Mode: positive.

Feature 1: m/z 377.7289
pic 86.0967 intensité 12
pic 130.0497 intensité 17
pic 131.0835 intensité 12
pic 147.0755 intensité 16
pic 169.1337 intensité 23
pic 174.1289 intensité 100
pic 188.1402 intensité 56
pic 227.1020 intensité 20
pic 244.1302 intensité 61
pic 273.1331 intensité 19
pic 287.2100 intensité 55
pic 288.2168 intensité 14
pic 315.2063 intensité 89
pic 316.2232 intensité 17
Low-mass fragments fit 169.1337 C9H17N2O+, 130.0497 C5H8NO3+, 86.0967 C5H12N+. Retention 195 s.

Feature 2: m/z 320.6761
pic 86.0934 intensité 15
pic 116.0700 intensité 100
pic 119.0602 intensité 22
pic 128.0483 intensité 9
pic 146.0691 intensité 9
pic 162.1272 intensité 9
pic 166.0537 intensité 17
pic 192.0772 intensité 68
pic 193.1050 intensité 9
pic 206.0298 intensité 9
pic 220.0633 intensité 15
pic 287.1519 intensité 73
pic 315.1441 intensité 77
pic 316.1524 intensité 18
Low-mass fragments fit 116.0700 C5H10NO2+. Retention 199 s.

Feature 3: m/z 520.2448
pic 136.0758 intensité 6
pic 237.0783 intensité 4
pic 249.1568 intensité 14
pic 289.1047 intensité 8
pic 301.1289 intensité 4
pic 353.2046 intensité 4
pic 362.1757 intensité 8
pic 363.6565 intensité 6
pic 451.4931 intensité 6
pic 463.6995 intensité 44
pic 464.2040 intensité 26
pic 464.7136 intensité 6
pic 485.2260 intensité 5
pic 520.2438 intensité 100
Low-mass fragments fit 136.0758 C8H10NO+. Retention 221 s.

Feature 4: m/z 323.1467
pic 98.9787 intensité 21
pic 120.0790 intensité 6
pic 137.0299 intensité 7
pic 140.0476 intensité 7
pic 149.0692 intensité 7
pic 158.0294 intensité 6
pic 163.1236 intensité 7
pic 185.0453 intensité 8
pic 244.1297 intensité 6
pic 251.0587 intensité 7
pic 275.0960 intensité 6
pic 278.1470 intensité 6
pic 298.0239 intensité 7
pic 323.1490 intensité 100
Unassigned. Retention 223 s.

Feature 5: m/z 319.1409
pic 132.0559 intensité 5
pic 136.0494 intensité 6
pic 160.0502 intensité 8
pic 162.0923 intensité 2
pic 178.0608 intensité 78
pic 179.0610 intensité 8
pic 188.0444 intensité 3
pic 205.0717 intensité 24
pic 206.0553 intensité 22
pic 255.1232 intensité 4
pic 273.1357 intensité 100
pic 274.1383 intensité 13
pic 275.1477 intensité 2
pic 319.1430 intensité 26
C15H19N4O4+; most likely C15H18N4O4 as [M+H]+. No structure assigned. Class: Carboxylic acids and derivatives. Retention 173 s.
Assigned peaks: 136.0494 C6H6N3O+ | 160.0502 C8H6N3O+ | 178.0608 C8H8N3O2+ | 205.0717 C9H9N4O2+ | 206.0553 C9H8N3O3+

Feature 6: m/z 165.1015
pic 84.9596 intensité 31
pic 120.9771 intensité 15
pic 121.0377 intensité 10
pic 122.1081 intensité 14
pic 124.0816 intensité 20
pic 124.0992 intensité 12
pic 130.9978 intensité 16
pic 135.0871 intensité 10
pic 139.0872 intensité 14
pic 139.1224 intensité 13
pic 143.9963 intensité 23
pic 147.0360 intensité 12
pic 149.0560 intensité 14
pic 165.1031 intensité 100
Unassigned. Retention 235 s.

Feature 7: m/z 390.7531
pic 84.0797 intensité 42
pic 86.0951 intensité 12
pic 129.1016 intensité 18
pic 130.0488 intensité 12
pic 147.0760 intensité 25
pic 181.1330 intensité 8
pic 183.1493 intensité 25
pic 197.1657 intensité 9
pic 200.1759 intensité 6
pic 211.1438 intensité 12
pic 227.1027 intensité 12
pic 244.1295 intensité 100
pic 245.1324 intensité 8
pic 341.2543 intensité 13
Low-mass fragments fit 130.0488 C5H8NO3+, 86.0951 C5H12N+, 84.0797 C5H10N+. Retention 141 s.

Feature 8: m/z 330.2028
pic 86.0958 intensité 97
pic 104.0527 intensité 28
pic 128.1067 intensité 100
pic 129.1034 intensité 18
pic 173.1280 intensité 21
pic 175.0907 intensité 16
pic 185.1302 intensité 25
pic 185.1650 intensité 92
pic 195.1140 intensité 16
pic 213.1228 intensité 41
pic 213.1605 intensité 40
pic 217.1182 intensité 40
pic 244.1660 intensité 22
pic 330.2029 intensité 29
Best ion formula, uncertain: C15H28N3O5+. Retention 141 s.
Assigned peaks: 86.0958 C5H12N+ | 128.1067 C7H14NO+ | 173.1280 C8H17N2O2+ | 185.1302 C14H17+ | 213.1228 C10H17N2O3+ | 217.1182 C9H17N2O4+ | 330.2029 precursor

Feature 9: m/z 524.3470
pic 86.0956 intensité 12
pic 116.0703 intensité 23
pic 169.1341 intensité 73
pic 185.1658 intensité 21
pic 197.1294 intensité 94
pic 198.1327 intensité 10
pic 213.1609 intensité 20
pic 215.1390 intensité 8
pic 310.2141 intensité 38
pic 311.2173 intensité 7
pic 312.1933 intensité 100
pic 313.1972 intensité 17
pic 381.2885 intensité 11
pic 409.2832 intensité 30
C26H46N5O6+; most likely C26H45N5O6 as [M+H]+. No structure assigned. Retention 153 s.

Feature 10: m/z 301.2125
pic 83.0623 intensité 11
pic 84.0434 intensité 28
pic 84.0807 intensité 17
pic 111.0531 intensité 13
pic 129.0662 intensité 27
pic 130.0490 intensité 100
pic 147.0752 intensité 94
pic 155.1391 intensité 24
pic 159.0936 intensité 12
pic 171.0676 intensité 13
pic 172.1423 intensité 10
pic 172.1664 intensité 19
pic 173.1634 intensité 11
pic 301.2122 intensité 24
[M+H]+ of C15H28N2O4; probably Gln-C10:0, CCCCCCCCCC(=O)NC(CCC(N)=O)C(=O)O or a near isomer. Class: Carboxylic acids and derivatives. Retention 195 s.
Assigned peaks: 84.0434 C4H6NO+ | 84.0807 C5H10N+ | 130.0490 C5H8NO3+ | 147.0752 C5H11N2O3+ | 173.1634 C9H21N2O+ | 301.2122 precursor
Structure candidates for C15H28N2O4 [M+H]+, most likely first: 0.27 Gln-C10:0, CCCCCCCCCC(=O)NC(CCC(N)=O)C(=O)O | 0.73 something else

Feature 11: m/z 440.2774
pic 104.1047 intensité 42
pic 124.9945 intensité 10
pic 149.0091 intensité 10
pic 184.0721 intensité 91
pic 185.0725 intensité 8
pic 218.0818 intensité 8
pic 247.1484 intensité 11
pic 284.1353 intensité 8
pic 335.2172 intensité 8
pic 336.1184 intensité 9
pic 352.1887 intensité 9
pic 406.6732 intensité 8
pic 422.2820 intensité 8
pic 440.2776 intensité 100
Tentatively the lipid LPC 12:0 (C20H42NO7P, [M+H]+). Retention 218 s.
Assigned peaks: 184.0721 C5H15NO4P+ | 440.2776 precursor

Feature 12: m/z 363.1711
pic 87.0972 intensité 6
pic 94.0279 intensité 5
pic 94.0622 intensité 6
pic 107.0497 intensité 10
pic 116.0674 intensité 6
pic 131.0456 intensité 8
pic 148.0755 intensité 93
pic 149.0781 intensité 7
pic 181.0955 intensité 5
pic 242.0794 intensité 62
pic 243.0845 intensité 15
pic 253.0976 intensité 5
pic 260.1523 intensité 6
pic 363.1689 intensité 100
C22H23N2O3+; most likely C22H22N2O3 as [M+H]+. No structure assigned. Retention 209 s.
Assigned peaks: 94.0279 C5H4NO+ | 148.0755 C9H10NO+ | 181.0955 C9H13N2O2+ | 242.0794 C14H12NO3+ | 363.1689 precursor

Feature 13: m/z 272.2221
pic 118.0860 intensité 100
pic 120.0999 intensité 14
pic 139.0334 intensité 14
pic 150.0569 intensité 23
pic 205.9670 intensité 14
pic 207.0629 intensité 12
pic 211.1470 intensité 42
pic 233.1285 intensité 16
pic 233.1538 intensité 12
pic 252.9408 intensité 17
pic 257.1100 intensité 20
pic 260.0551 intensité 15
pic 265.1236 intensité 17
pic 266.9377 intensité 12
C15H30NO3+; most likely C15H29NO3 as [M+H]+. No structure assigned. Much of the strong signal is not assigned to this ion. Retention 250 s.

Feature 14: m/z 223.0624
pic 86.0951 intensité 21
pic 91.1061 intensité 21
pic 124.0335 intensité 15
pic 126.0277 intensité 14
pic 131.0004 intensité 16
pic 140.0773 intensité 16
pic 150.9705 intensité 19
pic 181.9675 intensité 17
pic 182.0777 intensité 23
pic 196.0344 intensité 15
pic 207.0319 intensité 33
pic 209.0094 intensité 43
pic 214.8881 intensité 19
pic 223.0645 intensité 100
Unknown. Retention 253 s.

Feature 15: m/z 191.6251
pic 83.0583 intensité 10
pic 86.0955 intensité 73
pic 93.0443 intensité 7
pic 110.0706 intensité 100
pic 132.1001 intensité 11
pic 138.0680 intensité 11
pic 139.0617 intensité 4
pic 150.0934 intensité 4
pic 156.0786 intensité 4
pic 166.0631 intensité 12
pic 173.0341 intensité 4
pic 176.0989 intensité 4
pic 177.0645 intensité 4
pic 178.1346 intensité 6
No confident match or formula. Retention 124 s.

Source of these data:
Species named by the depositors: Escherichia coli
Acquired on: maXis 4G
Preparation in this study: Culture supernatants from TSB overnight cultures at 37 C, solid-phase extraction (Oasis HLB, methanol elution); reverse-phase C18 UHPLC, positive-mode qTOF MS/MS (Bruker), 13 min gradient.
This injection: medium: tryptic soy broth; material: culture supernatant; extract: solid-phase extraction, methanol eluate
Study: AMG Bloom Attack
